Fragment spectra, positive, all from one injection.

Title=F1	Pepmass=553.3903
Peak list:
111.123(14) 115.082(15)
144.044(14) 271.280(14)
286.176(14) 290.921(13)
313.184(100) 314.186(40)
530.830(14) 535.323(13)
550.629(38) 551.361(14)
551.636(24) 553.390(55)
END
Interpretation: Tentative composition C33H54NaO5+. A better scan would help confirm this. Some main peaks are unassigned, so the spectrum may be mixed. RT 653 s.

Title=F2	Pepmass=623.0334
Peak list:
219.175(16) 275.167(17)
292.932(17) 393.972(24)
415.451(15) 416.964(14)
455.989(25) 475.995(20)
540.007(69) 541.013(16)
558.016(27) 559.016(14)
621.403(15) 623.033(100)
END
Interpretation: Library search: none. Formula: undetermined. Precursor loses CH2O2 + H2O to 559.016. RT 573 s.

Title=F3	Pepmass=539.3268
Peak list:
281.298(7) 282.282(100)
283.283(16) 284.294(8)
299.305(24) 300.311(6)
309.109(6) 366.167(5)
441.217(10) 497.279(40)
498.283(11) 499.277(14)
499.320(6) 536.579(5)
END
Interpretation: Tentative composition C31H49NaO4P+. Another ion of the same compound would help confirm this. Some main peaks are unassigned, so the spectrum may be mixed. RT 622 s.

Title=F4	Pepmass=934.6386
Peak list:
259.170(70)(C17H23O2+) 415.173(76)
471.237(50)(C27H35O7+) 472.239(35)
527.300(100)(C31H43O7+) 581.240(56)(C32H37O10+)
620.287(32) 637.303(54)(C36H45O10+)
638.308(33) 675.353(54)
693.364(66)(C40H53O10+) 694.365(39)
749.422(71)(C44H61O10+) 750.430(31)
END
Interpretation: Tentative composition C56H88NO10+. Another ion of the same compound would help confirm this. RT 606 s.

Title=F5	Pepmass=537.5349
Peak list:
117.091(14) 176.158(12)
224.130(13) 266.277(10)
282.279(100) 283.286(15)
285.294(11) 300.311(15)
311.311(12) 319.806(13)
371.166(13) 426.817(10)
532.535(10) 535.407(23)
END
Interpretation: Tentative composition C34H69N2O2+. RT 613 s.

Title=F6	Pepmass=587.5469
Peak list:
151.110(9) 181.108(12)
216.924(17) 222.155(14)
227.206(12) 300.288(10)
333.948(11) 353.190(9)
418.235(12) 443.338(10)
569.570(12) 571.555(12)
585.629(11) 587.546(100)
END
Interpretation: Tentative composition C36H72N2NaO2+. Another ion of the same compound would help confirm this. RT 686 s.

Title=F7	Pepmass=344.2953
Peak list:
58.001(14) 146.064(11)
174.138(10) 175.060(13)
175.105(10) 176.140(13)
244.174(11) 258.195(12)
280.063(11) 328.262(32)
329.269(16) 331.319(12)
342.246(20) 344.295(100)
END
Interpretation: Tentative composition C23H38NO+. A better scan would help confirm this. RT 615 s.

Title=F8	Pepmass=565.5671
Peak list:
272.795(5) 281.297(24)(C18H37N2+)
282.279(95)(C18H36NO+) 283.282(41)
299.308(26)(C18H39N2O+) 299.348(6)
309.330(18) 310.312(100)(C20H40NO+)
311.316(31) 312.320(17)
327.337(29)(C20H43N2O+) 328.340(16)
425.396(8) 563.465(5)
END
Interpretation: Likely N-[2-(hexadecanoylamino)ethyl]octadecanamide, CCCCCCCCCCCCCCCCCC(=O)NCCNC(=O)CCCCCCCCCCCCCCC or a close isomer (C36H72N2O2, [M+H]+). RT 615 s.
Candidates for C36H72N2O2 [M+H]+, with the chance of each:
- 0.74 N-[2-(hexadecanoylamino)ethyl]octadecanamide, CCCCCCCCCCCCCCCCCC(=O)NCCNC(=O)CCCCCCCCCCCCCCC
- 0.26 something else

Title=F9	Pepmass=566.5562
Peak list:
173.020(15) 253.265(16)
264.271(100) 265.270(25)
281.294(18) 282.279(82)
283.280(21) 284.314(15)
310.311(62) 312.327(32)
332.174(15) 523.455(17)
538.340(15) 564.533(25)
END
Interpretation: Ion formula C36H72NO3+; adduct and structure open. A better scan would help confirm this. Some main peaks are unassigned, so the spectrum may be mixed. RT 691 s.

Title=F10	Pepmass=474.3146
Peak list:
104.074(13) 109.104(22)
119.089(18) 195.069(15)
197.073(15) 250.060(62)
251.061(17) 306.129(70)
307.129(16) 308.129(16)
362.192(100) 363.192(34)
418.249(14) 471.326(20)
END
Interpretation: Tentative composition C28H45NO3P+. A better scan would help confirm this. Some main peaks are unassigned, so the spectrum may be mixed. RT 544 s.

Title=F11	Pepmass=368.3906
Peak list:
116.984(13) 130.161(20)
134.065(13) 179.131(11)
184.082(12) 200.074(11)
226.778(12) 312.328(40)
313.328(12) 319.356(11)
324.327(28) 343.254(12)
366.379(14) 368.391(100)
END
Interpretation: Tentative composition C24H50NO+. A better scan would help confirm this. RT 661 s.

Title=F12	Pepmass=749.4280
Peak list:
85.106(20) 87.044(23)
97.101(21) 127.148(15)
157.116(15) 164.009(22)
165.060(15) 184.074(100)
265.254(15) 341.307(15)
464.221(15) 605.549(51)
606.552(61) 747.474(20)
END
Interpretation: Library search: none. Formula: undetermined. Small ions: 127.148 C9H19+, 97.101 C7H13+, 87.044 C4H7O2+. RT 607 s.

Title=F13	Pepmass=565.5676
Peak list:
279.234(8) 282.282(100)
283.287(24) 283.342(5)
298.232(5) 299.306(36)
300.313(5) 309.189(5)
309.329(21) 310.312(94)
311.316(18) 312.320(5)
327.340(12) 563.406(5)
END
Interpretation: Ion formula C36H73N2O2+; adduct and structure open. A better scan would help confirm this. RT 646 s.

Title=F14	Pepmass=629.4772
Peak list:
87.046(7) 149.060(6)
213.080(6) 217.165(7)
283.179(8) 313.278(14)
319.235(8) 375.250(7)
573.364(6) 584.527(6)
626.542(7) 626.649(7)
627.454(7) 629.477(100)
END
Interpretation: Tentative composition C37H66NaO6+. A better scan would help confirm this. RT 671 s.

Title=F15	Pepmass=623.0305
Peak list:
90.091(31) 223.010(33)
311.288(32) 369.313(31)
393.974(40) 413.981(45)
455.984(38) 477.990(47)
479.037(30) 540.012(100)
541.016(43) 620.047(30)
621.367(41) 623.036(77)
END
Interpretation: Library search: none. Formula: undetermined. Small ions: 90.091 C4H12NO+. RT 666 s.

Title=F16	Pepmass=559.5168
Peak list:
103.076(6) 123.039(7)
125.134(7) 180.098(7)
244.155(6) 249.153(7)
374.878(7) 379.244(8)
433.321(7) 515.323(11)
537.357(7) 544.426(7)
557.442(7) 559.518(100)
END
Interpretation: Tentative composition C34H68N2NaO2+. Another ion of the same compound would help confirm this. RT 626 s.

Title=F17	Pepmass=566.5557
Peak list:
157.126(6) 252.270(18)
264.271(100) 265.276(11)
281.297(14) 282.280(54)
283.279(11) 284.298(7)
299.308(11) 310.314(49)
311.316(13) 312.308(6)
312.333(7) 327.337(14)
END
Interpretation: Ion formula C36H72NO3+; adduct and structure open. A better scan would help confirm this. Some main peaks are unassigned, so the spectrum may be mixed. RT 660 s.

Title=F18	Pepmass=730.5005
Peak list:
125.134(5) 184.074(100)(C5H15NO4P+)
184.101(5) 185.083(11)
277.219(6)(C18H29O2+) 313.267(7)
350.290(5)(C18H40NO5+) 496.344(6)
573.484(9) 589.484(22)(C37H65O5+)
589.508(19) 590.499(8)
592.529(6)(C37H70NO4+) 634.577(5)
END
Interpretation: Tentative composition C39H73NO9P+. RT 584 s.

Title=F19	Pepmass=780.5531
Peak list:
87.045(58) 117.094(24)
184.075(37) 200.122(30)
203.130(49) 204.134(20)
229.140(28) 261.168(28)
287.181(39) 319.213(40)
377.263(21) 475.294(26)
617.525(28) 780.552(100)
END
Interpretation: C44H79NO8P+; most likely C44H80NO9P as [M+H-H2O]+. No structure assigned. RT 625 s.

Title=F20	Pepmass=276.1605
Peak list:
129.072(11) 130.065(9)(C9H8N+)
146.061(26)(C9H8NO+) 147.068(20)
174.059(7) 175.064(100)
176.070(9) 188.071(27)(C11H10NO2+)
202.090(18) 203.089(9)
228.100(6) 231.119(6)
274.185(16) 276.161(12)(C16H22NO3+ (precursor))
END
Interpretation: C16H22NO3+; most likely C16H21NO3 as [M+H]+. No structure assigned. RT 615 s.

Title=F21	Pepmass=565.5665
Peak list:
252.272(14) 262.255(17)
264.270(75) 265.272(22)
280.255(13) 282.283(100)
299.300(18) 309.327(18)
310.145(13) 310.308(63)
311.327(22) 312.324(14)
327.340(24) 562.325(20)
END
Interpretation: Tentative composition C36H73N2O2+. Some main peaks are unassigned, so the spectrum may be mixed. RT 684 s.

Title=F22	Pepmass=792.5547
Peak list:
113.057(8) 125.003(7)
184.076(100)(C12H10NO+) 184.106(17)
186.084(11) 603.146(8)
605.547(23) 606.554(20)
613.516(8) 651.537(18)(C43H71O4+)
652.536(9) 653.538(12)
788.621(20) 790.537(10)
END
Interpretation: Tentative composition C45H79NO8P+. RT 572 s.

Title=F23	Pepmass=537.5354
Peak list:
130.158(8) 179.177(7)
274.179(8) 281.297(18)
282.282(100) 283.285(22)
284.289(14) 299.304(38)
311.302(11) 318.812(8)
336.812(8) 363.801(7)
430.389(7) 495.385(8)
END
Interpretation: C34H69N2O2+; most likely C34H68N2O2 as [M+H]+. No structure assigned. RT 661 s.

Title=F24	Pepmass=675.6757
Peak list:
85.100(10)(C6H13+) 97.103(15)
128.111(8) 135.117(13)(C10H15+)
139.112(9)(C9H15O+) 149.136(15)
175.139(8) 202.773(8)
212.205(9) 260.165(12)
303.306(26)(C22H39+) 321.314(38)(C22H41O+)
338.344(100)(C22H44NO+) 575.502(9)
END
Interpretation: Ion formula C44H87N2O2+; adduct and structure open. A better scan would help confirm this. RT 595 s.

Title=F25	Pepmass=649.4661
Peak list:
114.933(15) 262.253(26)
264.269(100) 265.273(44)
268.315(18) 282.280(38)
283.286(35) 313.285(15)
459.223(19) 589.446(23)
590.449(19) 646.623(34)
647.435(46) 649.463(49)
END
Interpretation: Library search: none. Formula: undetermined. Precursor loses C2H4O2 to 589.446. RT 668 s.

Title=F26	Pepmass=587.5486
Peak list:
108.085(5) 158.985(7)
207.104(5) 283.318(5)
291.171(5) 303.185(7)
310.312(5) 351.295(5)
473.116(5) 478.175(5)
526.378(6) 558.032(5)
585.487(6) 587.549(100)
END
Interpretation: Ion formula C36H72N2NaO2+; adduct and structure open. Another ion of the same compound would help confirm this. RT 626 s.

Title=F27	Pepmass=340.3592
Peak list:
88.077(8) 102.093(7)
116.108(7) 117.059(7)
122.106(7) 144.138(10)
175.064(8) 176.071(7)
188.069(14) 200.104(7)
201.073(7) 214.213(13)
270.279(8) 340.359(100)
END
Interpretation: Tentative composition C22H46NO+. A better scan would help confirm this. RT 640 s.

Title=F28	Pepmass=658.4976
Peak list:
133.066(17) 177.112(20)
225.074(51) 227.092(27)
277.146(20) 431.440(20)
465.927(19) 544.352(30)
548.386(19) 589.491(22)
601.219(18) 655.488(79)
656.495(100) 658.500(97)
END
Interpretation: Tentative composition C38H69NNaO6+. Another ion of the same compound would help confirm this. RT 684 s.

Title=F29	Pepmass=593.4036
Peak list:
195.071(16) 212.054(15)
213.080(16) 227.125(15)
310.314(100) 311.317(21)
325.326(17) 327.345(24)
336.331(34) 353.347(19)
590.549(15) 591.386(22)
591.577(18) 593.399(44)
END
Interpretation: Ion formula C32H58NaO8+; adduct and structure open. A better scan would help confirm this. Some main peaks are unassigned, so the spectrum may be mixed. RT 609 s.

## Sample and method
Study organism: Homo sapiens
Acquired on: maXis
Preparation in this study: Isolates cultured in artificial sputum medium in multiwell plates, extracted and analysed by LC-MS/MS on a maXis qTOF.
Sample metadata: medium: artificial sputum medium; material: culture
Data set: CF Strains ASM Media
